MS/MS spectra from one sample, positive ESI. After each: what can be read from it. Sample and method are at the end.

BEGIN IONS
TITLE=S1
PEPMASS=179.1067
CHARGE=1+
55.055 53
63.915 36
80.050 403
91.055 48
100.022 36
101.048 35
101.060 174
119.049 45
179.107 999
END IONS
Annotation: Ion formula C11H15O2+; adduct and structure open. Observed at 142 s.

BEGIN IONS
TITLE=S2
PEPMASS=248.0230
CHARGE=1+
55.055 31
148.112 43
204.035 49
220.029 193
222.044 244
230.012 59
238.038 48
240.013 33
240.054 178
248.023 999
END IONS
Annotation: Likely calcium adduct ion: CaC10H10NO4+. Confidence 0.82. Observed at 143 s.

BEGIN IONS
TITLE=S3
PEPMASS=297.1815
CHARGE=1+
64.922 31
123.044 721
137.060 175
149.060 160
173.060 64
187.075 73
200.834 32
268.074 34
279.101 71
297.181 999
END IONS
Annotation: Likely formula C15H24N2O4 ([M+H]+, ion C15H25N2O4+). A better scan would help confirm this. Confidence 0.74. Observed at 144 s.

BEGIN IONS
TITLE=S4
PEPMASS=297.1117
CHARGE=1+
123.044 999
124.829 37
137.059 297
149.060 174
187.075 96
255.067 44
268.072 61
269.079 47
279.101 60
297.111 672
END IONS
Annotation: Likely formula C18H16O4 ([M+H]+, ion C18H17O4+). Confidence 0.71. Observed at 144 s.
Structure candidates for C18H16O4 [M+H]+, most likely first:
- 5,6,6a,7-tetrahydrobenzo[a]anthracene-3,4,9,10-tetrol, Oc1cc2c(cc1O)CC1CCc3c(ccc(O)c3O)C1=C2: 40%
- 5,6,11,12-tetrahydrotetracene-1,4,7,10-tetrol, Oc1ccc(O)c2c1CC1=C(C2)Cc2c(O)ccc(O)c2C1: 5%
- something else: 55%

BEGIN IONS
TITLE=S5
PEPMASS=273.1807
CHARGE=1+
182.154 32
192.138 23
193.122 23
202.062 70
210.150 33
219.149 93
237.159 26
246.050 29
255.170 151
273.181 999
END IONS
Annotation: Tentative composition C13H25N2O4+. Confidence 0.50. Observed at 145 s.

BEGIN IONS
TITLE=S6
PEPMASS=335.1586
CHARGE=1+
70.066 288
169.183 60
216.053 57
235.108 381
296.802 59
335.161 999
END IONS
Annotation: Tentative composition C17H23N2O5+. A better scan would help confirm this. Confidence 0.69. Observed at 145 s.

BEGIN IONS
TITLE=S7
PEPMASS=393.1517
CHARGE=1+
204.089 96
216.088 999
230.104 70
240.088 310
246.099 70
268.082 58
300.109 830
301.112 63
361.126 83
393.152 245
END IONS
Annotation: [M+H]+ of C16H20N6O6; best candidate, uncertain: COC(=O)NC(C(=O)OC)C(O)Cc1c(C)nc2n(C)c3nc[nH]c3c(=O)n12. Confidence 0.67. Observed at 146 s.
Structure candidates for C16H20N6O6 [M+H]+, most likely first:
- COC(=O)NC(C(=O)OC)C(O)Cc1c(C)nc2n(C)c3nc[nH]c3c(=O)n12: 67%
- COC(=O)NC(CC(O)c1c(C)nc2n(C)c3nc[nH]c3c(=O)n12)C(=O)OC (in silico): 3%
- something else: 30%

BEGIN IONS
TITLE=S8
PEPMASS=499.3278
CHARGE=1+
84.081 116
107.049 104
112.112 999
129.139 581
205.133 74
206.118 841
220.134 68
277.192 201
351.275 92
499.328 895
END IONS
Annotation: [M+H]+ of C28H42N4O4; a weak lead is O=C(CCc1ccccc1O)NCCCNCCCCNCCCNC(=O)CCc1ccccc1O or something close to it. Confidence 0.51. Observed at 148 s.
Structure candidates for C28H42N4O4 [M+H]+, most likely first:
- O=C(CCc1ccccc1O)NCCCNCCCCNCCCNC(=O)CCc1ccccc1O: 17%
- NCCCNCCCCN(CCCNC(=O)CCc1ccc(O)cc1)C(=O)CCc1ccc(O)cc1 (in silico): 7%
- O=C(CCc1ccc(O)cc1)NCCCNCCCCNCCCNC(=O)CCc1ccc(O)cc1: 4%
- something else: 72%

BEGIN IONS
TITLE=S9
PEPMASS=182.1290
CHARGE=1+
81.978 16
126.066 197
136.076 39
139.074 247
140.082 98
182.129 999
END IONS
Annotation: Tentative composition C9H16N3O+. Confidence 0.58. Observed at 153 s.

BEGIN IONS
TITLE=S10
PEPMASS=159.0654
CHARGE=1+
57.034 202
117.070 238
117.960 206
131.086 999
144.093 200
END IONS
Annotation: By mass alone: 57.034 C3H5O+. Observed at 156 s.

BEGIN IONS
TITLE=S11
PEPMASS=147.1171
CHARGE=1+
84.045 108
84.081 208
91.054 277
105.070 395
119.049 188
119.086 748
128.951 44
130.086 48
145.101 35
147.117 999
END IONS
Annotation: Neutral losses: C2H4 to 119.086, C3H6 to 105.070, C4H8 to 91.054. By mass alone: 119.086 C9H11+, 105.070 C8H9+, 91.054 C7H7+. Possible markers: 91.054 (benzyl or tropylium). Observed at 158 s.

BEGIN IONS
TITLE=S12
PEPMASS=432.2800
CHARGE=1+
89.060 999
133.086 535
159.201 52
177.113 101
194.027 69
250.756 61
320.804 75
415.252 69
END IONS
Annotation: [M+NH4]+ of C18H38O10, probably Nonaethylene glycol, OCCOCCOCCOCCOCCOCCOCCOCCOCCO. Confidence 0.86. Observed at 158 s.
Structure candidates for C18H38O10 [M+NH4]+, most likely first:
- Nonaethylene glycol, OCCOCCOCCOCCOCCOCCOCCOCCOCCO: 86%
- something else: 14%

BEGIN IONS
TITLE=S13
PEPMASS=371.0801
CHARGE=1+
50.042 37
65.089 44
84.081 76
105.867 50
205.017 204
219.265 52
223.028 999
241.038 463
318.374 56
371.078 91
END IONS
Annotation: Reads as metal adduct ion. Confidence 0.79. Observed at 160 s.

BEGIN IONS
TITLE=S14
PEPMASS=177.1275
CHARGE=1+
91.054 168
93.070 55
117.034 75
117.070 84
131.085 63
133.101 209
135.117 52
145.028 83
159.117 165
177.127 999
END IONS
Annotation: Ion formula C12H17O+; adduct and structure open. A better scan would help confirm this. Confidence 0.97. Observed at 163 s.

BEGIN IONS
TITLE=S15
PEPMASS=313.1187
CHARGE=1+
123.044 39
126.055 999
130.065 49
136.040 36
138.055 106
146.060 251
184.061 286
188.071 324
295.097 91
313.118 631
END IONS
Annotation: [M+H]+ of C17H16N2O4; best candidate, uncertain: Calipyridone C, Cc1cc(O)cc(=O)n1C(Cc1c[nH]c2ccccc12)C(=O)O. Confidence 0.51. Observed at 163 s.
Structure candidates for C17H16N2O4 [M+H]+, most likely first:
- Calipyridone C, Cc1cc(O)cc(=O)n1C(Cc1c[nH]c2ccccc12)C(=O)O: 51%
- something else: 49%

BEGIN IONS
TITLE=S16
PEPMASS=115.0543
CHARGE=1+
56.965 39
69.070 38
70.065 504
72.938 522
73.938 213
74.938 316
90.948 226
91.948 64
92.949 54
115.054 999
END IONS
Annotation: No annotation. Observed at 165 s.

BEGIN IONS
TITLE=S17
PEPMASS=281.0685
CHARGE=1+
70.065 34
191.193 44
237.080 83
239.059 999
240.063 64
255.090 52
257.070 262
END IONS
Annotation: Formula candidates: C10H17O7S+ (67% of fragment height). Neutral losses: C2H2O to 239.059. Observed at 166 s.

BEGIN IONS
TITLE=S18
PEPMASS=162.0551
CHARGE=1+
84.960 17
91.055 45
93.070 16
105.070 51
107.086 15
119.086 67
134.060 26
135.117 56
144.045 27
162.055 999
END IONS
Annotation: Tentative composition C9H8NO2+. Observed at 167 s.

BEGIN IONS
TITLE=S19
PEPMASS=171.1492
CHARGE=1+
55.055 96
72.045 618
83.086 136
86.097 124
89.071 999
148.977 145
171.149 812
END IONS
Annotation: Likely formula C9H18N2O ([M+H]+, ion C9H19N2O+). Confidence 0.90. Observed at 168 s.
Structure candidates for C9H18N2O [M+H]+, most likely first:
- 3-Cyclohexyl-1,1-dimethylurea, CN(C)C(=O)NC1CCCCC1: 28%
- something else: 72%

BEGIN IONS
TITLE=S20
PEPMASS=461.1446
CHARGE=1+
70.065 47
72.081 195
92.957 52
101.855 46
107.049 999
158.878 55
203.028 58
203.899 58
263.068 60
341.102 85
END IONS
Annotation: By mass alone: 107.049 C7H7O+, 72.081 C4H10N+. Observed at 170 s.

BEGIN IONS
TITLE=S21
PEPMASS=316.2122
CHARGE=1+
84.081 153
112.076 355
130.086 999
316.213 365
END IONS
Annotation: Likely formula C16H29NO5 ([M+H]+, ion C16H30NO5+). Confidence 0.73. Observed at 170 s.

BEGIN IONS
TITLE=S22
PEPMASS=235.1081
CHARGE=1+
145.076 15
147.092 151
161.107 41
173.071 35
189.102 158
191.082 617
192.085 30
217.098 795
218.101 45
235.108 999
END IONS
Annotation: [M+H]+ of C12H14N2O3; best candidate, uncertain: 4-(2-hydroxyethyl)-6,7-dimethyl-1H-quinoxaline-2,3-dione, Cc1cc2[nH]c(=O)c(=O)n(CCO)c2cc1C. Confidence 0.56. Observed at 172 s.
Structure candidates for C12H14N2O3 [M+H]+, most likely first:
- 4-(2-hydroxyethyl)-6,7-dimethyl-1H-quinoxaline-2,3-dione, Cc1cc2[nH]c(=O)c(=O)n(CCO)c2cc1C: 56%
- something else: 44%

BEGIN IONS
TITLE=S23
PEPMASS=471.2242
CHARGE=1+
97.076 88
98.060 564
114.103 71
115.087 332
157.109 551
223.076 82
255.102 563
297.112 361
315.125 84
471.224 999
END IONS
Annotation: Tentative composition C24H31N4O6+. This ion alone may not settle the call. Confidence 0.53. Observed at 180 s.

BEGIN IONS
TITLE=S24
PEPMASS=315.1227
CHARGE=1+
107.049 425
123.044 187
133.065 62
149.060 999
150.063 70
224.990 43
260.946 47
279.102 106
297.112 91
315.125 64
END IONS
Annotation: Likely formula C18H18O5 ([M+H]+, ion C18H19O5+). Confidence 0.98. Observed at 182 s.
Structure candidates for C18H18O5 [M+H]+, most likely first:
- 4-Hydroxyenterolactone, O=C1OCC(Cc2cccc(O)c2)C1Cc1ccc(O)c(O)c1: 23%
- 4'-Hydroxyenterolactone, O=C1OCC(Cc2ccc(O)c(O)c2)C1Cc1cccc(O)c1: 20%
- 5-Hydroxyenterolactone, O=C1OCC(Cc2cccc(O)c2)C1Cc1cc(O)cc(O)c1: 6%
- 2'-Hydroxyenterolactone, O=C1OCC(Cc2cccc(O)c2O)C1Cc1cccc(O)c1: 5%
- something else: 46%

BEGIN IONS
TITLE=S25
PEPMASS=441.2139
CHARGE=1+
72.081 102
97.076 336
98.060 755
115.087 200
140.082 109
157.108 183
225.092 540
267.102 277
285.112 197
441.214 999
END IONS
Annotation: Likely formula C23H28N4O5 ([M+H]+, ion C23H29N4O5+). Confidence 0.75. Observed at 183 s.
Structure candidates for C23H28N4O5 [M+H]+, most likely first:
- N=C(N)NCCCCNC(=O)C1c2cc(CCC(=O)O)ccc2OC1c1ccc(O)cc1 (in silico): 13%
- N=C(N)NCCCCNC(=O)C1C(c2ccc(O)cc2)C(C(=O)O)C1c1ccc(O)cc1 (in silico): 3%
- something else: 84%

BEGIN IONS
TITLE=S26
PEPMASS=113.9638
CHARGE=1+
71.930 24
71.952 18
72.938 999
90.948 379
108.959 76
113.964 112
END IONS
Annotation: Likely iron adduct ion: FeC2H4NO+. Confidence 0.97. Observed at 185 s.

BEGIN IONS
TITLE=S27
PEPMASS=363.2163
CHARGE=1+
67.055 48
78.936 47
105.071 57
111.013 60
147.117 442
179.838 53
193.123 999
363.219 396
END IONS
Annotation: Likely formula C21H30O5 ([M+H]+, ion C21H31O5+). Confidence 0.71. Observed at 187 s.

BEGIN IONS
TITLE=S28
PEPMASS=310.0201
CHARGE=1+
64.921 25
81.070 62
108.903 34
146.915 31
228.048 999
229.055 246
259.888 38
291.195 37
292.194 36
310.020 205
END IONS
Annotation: Tentative composition C13H12NO4S2+. Confidence 0.60. Observed at 187 s.

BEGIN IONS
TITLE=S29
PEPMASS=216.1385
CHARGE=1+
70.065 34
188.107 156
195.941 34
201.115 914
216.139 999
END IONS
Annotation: Likely formula C14H17NO ([M+H]+, ion C14H18NO+). Confidence 0.74. Observed at 189 s.
Structure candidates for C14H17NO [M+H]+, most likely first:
- 6-[2-(3-methoxyphenyl)ethenyl]-2,3,4,5-tetrahydropyridine, COc1cccc(C=CC2=NCCCC2)c1: 5%
- 7-methoxy-9-methyl-1,2,3,4-tetrahydrocarbazole, COc1ccc2c3c(n(C)c2c1)CCCC3: 4%
- COc1cc2c3c(c1)c(C)c(C)n3CCC2: 3%
- something else: 88%

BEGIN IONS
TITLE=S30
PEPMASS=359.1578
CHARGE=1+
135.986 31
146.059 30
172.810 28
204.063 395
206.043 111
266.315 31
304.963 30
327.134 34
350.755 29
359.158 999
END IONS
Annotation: Likely formula C17H24N2O5 ([M+Na]+, ion C17H24N2NaO5+). Confidence 0.78. Observed at 190 s.

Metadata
Organism: Mus musculus
Mass spectrometer: Q Exactive
Time: day 62
Social defeat: SHC
Latitude and longitude as deposited: 40.10 N, 107.25 W
Method: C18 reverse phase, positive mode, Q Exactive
Material: feces
Strain: C57BL/6N
Setting: chronic disruption of rhythms
Treatment: vehicle (borate-buffered saline)
Project: ONR Primary - Stool
Accession: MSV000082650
